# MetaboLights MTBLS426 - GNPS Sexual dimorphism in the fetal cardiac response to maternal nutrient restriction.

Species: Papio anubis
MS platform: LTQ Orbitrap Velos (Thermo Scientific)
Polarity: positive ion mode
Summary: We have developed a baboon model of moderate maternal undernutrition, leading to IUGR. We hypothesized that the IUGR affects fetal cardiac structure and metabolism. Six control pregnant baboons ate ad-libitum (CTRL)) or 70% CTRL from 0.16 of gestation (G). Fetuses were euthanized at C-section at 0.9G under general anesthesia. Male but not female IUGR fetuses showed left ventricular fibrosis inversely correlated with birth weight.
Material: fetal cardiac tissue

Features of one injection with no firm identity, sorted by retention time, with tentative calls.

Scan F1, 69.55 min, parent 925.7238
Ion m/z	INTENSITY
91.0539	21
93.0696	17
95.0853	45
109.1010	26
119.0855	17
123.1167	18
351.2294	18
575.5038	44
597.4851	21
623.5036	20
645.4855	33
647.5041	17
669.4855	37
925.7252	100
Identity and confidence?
Ion formula probably C59H98NaO6+.
Peak formulas, by exact mass: m/z 91.0539 C7H7+; m/z 93.0696 C7H9+; m/z 95.0853 C7H11+; m/z 109.1010 C8H13+; m/z 119.0855 C9H11+; m/z 123.1167 C9H15+; m/z 351.2294 C22H32NaO2+; m/z 669.4855 C43H66NaO4+; m/z 925.7252 C59H98NaO6+ precursor

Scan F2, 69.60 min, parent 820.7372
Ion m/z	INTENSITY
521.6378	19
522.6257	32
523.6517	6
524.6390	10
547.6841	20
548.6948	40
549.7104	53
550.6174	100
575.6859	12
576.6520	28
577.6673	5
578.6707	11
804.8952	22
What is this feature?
The ion is C51H98NO6+. This scan alone may not settle the call.

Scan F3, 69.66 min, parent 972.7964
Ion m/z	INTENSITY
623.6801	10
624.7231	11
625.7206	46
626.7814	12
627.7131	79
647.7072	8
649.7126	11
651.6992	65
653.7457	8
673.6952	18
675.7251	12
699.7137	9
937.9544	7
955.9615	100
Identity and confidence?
The ion is C63H106NO6+. This scan alone may not settle the call.

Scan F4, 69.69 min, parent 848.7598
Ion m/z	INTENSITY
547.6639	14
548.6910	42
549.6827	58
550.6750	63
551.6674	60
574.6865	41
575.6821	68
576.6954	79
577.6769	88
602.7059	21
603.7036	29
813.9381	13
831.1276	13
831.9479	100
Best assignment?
Ion formula probably C53H100NO6+. The selected precursor is its M+2 isotope peak.

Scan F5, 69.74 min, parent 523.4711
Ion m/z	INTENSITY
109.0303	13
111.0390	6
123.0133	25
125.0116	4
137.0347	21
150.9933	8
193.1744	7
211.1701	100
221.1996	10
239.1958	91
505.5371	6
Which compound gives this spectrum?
The ion is C33H63O4+. This scan alone may not settle the call.

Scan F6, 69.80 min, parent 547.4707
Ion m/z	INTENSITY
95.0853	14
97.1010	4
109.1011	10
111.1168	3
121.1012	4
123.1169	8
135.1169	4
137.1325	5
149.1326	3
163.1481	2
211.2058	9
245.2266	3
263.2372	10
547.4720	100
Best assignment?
Ion C35H63O4+, likely [M+H-H2O]+ of C35H64O5; structure open. Confidence 0.90.
Peak formulas, by exact mass: m/z 95.0853 C7H11+; m/z 97.1010 C7H13+; m/z 109.1011 C8H13+; m/z 111.1168 C8H15+; m/z 121.1012 C9H13+; m/z 123.1169 C9H15+; m/z 135.1169 C10H15+; m/z 137.1325 C10H17+; m/z 149.1326 C11H17+; m/z 163.1481 C12H19+; m/z 211.2058 C14H27O+; m/z 245.2266 C18H29+; m/z 263.2372 C18H31O+; m/z 547.4720 C35H63O4+ precursor

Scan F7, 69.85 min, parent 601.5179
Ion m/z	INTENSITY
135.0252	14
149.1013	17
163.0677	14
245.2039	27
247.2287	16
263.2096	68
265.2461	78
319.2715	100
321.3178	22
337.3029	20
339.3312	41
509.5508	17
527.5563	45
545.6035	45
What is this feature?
Ion formula probably C39H69O4+. This scan alone may not settle the call. Some main peaks are unassigned, so the spectrum may be mixed.

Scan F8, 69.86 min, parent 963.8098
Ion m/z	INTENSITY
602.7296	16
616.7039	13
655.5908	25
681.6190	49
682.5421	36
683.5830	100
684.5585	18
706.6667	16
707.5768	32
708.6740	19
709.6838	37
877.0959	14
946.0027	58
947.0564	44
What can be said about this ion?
Ion formula probably C61H107N2O6+. Another ion of the same compound would help confirm this. Confidence 0.71.
Peak formulas, by exact mass: m/z 681.6190 C46H81O3+; m/z 682.5421 C43H72NO5+; m/z 683.5830 C44H77NO4+•; m/z 684.5585 C43H74NO5+; m/z 706.6667 C45H88NO4+

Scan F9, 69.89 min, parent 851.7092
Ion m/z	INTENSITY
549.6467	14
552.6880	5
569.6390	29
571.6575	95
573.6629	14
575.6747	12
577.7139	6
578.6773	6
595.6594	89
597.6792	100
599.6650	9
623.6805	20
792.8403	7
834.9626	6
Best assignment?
Ion formula probably C53H96NaO6+. This scan alone may not settle the call.

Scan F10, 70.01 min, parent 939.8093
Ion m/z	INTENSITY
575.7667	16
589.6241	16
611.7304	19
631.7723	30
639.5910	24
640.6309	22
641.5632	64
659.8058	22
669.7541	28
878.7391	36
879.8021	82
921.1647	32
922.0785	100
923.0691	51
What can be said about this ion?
Ion formula probably C59H107N2O6+. Another ion of the same compound would help confirm this.

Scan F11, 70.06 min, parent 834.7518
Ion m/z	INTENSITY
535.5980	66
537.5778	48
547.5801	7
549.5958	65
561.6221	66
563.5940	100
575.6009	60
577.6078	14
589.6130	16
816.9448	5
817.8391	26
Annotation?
The ion is C52H100NO6+. This scan alone may not settle the call.

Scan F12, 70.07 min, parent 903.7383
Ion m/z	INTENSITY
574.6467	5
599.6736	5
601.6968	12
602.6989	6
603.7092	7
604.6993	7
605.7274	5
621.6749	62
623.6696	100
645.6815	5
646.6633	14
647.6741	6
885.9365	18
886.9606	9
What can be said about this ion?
Ion C57H100NaO6+, likely [M+Na]+ of C57H100O6; structure open. This scan alone may not settle the call. Confidence 0.89.
Peak formulas, by exact mass: m/z 623.6696 C42H87O2+

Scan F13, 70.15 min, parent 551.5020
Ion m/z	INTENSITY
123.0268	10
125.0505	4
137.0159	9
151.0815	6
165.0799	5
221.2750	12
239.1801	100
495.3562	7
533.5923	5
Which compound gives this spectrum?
The ion is C35H67O4+. Class: Glycerolipids. This scan alone may not settle the call. Confidence 0.98.
Peak formulas, by exact mass: m/z 239.1801 C18H23+

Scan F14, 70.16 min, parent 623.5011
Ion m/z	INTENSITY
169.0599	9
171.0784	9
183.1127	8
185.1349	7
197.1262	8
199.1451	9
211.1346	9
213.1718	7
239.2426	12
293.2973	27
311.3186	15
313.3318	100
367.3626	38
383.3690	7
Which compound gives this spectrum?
The ion is C41H67O4+. This scan alone may not settle the call. Some main peaks are unassigned, so the spectrum may be mixed.

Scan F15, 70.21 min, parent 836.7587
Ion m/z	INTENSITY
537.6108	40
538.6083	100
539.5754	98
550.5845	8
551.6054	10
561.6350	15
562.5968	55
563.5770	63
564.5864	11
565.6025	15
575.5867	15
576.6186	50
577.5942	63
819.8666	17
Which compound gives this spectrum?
Ion formula probably C52H100NO6+. The selected precursor is its M+2 isotope peak. Confidence 0.51.

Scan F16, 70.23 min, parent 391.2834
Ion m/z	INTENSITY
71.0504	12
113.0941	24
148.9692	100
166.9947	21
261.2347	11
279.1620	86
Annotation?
Ion formula probably C24H39O4+. Some main peaks are unassigned, so the spectrum may be mixed.

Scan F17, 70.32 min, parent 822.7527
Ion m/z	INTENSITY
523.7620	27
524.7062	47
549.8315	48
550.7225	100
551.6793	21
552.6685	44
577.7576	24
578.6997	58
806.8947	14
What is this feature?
The ion is C51H100NO6+. This scan alone may not settle the call.

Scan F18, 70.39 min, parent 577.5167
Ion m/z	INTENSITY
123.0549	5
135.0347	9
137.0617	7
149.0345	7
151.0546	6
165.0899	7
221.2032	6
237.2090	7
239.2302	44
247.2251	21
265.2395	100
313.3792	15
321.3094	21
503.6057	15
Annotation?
The ion is C37H69O4+. This scan alone may not settle the call. Some main peaks are unassigned, so the spectrum may be mixed.

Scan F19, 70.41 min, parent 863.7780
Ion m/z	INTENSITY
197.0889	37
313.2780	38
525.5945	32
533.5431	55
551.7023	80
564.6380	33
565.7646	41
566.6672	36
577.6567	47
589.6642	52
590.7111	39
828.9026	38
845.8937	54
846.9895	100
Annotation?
Ion formula probably C53H103N2O6+. Another ion of the same compound would help confirm this.

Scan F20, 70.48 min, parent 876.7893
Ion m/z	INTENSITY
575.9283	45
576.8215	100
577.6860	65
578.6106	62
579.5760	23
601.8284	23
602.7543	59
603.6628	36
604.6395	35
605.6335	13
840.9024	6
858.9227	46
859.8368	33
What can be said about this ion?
Ion formula probably C55H104NO6+. The selected precursor is its M+2 isotope peak.

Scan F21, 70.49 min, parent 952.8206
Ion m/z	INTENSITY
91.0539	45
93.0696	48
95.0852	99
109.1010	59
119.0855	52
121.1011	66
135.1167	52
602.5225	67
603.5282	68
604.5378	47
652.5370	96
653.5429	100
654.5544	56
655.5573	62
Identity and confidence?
Small ions: 135.1167 C10H15+, 121.1011 C9H13+, 119.0855 C9H11+, 109.1010 C8H13+, 95.0852 C7H11+, 93.0696 C7H9+, 91.0539 C7H7+. Often a marker: 91.0539 (benzyl or tropylium); isomers are possible. No confident formula. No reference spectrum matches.

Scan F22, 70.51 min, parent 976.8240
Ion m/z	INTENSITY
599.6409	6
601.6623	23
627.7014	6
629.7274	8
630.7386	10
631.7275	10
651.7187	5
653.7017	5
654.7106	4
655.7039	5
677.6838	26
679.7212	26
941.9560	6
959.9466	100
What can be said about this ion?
The ion is C63H110NO6+. This scan alone may not settle the call. Some main peaks are unassigned, so the spectrum may be mixed.

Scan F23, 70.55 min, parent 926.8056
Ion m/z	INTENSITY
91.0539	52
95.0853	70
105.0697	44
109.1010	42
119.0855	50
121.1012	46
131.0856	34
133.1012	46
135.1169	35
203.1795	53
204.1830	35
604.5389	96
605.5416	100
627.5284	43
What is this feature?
Ion formula probably C59H106NO6+. The selected precursor is its M+2 isotope peak. Confidence 0.64.

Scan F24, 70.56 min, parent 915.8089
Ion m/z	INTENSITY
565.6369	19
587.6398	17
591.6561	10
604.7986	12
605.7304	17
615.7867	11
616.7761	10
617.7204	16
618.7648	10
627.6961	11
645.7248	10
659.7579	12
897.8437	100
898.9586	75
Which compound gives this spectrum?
Ion formula probably C57H107N2O6+. Another ion of the same compound would help confirm this.

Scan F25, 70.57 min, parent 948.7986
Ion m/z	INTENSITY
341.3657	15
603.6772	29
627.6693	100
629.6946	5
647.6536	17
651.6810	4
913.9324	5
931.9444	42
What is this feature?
Ion formula probably C61H106NO6+. Confidence 0.78.
Peak formulas, by exact mass: m/z 603.6772 C43H87+; m/z 629.6946 C45H89+; m/z 651.6810 C47H87+

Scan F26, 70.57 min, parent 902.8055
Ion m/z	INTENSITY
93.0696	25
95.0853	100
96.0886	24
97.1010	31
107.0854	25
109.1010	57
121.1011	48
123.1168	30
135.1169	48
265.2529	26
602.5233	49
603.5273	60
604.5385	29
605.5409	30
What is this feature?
Small ions: 135.1169 C10H15+, 123.1168 C9H15+, 121.1011 C9H13+, 109.1010 C8H13+, 107.0854 C8H11+, 97.1010 C7H13+, 95.0853 C7H11+, 93.0696 C7H9+. No confident formula. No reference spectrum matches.

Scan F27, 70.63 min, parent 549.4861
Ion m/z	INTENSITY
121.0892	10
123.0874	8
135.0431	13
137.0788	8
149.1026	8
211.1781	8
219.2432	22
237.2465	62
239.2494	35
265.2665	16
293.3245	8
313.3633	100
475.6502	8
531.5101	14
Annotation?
Ion formula probably C35H65O4+. This scan alone may not settle the call. Some main peaks are unassigned, so the spectrum may be mixed.

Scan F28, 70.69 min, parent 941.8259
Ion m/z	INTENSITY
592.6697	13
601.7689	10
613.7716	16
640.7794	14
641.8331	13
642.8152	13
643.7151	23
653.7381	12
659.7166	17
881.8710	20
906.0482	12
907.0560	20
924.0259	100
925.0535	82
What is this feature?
The ion is C59H109N2O6+. Another ion of the same compound would help confirm this. Some main peaks are unassigned, so the spectrum may be mixed.

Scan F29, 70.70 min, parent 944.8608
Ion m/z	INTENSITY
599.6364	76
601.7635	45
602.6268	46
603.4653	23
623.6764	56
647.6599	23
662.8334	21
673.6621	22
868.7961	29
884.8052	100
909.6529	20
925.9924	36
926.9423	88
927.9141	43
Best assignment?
The ion is C60H114NO6+.
